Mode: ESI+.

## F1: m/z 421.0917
389.0654 / 100 "C22H13O7+ (loss of CH4O)"; 390.0687 / 17; 361.0706 / 12 "C21H13O6+ (loss of C2H4O2)"; 421.0931 / 9 "C23H17O8+ (precursor)"
403.2086 / 6; 402.1959 / 4; 297.1808 / 3; 243.0288 / 3
385.1986 / 2; 393.0964 / 2
Identity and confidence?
Best ion formula, uncertain: C23H17O8+. Confidence 0.51. Elutes at 268 s.

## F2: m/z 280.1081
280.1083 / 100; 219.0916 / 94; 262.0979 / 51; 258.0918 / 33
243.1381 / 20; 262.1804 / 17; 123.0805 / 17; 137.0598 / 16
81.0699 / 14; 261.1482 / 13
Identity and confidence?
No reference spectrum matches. No formula scored well. Losses from the precursor: H2O to 262.0979. Small ions: 137.0598 C8H9O2+, 123.0805 C8H11O+, 81.0699 C6H9+. Elutes at 224 s.

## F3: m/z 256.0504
196.0292 / 100 "C7H12Cl2NO+ (loss of C2H4O2)"; 69.0700 / 33 "C5H9+"; 127.9665 / 30 "C2H4Cl2NO+"; 139.9665 / 25 "C3H4Cl2NO+"
183.1020 / 10; 123.0805 / 7 "C8H11O+"; 95.0856 / 7 "C7H11+"; 81.0699 / 6 "C6H9+"
110.0966 / 5 "C7H12N+"; 159.1169 / 5
Annotation?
Best ion formula, uncertain: C9H16Cl2NO3+. Confidence 0.83. Elutes at 253 s.
Chance of each structure for C9H15Cl2NO3 [M+H]+: methyl 2-[(2,2-dichloroacetyl)amino]-4-methylpentanoate, COC(=O)C(CC(C)C)NC(=O)C(Cl)Cl, p=20%; something else, p=80%

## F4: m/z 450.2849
198.1125 / 100 "C10H16NO3+"; 125.0961 / 16 "C8H13O+"; 123.0553 / 15; 105.0699 / 10 "C8H9+"
217.1587 / 9 "C15H21O+"; 235.1692 / 8 "C15H23O2+"; 199.1159 / 6; 153.0909 / 4
119.0855 / 4; 133.1013 / 3
Best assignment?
Best ion formula, uncertain: C25H40NO6+. Confidence 0.74. Elutes at 242 s.

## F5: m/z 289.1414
289.1411 / 100 "C15H22NaO4+ (precursor)"; 227.1407 / 11 "C14H20NaO+ (loss of CH2O3)"; 231.0652 / 4; 271.0600 / 2
203.0705 / 2; 131.0857 / 2 "C10H11+"; 245.1515 / 2 "C14H22NaO2+ (loss of CO2)"; 271.1335 / 2
271.1694 / 2; 145.1013 / 1 "C11H13+"
Which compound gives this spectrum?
Best ion formula, uncertain: C15H22NaO4+. Confidence 0.83. Elutes at 215 s.

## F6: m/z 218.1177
218.1167 / 100 "C13H16NO2+ (precursor)"; 190.0499 / 26; 159.1169 / 15 "C12H15+ (loss of CHNO2)"; 112.0758 / 10 "C6H10NO+"
105.0700 / 10 "C8H9+"; 100.0757 / 10 "C5H10NO+"; 201.1640 / 9; 107.0856 / 9 "C8H11+"
119.0856 / 8 "C9H11+ (loss of C4H5NO2)"; 145.1013 / 8 "C11H13+ (loss of C2H3NO2)"
Which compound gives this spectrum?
Best ion formula, uncertain: C13H16NO2+. Confidence 0.90. Elutes at 224 s.

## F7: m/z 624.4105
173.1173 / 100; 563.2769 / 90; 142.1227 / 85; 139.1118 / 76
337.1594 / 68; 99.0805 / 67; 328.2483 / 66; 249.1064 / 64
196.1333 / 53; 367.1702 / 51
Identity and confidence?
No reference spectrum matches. No formula scored well. Small ions: 173.1173 C9H17O3+, 142.1227 C8H16NO+, 139.1118 C9H15O+, 99.0805 C6H11O+. Elutes at 259 s.

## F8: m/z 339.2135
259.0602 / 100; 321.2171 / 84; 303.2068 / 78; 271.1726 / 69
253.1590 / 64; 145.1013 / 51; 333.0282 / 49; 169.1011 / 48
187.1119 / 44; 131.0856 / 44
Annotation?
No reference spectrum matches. No formula scored well. Small ions: 169.1011 C13H13+, 145.1013 C11H13+, 131.0856 C10H11+. Elutes at 269 s.

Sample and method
Species: Alternaria
MS platform: Q Exactive
Sample: method: C18 reverse phase, positive ESI, Q Exactive; extract: ethyl acetate; time: 3 weeks; material: fungal culture extract
Data set: Chemical and Genetic Fungal Diversity
Tags: LCMS, ALTERNARIA
Repository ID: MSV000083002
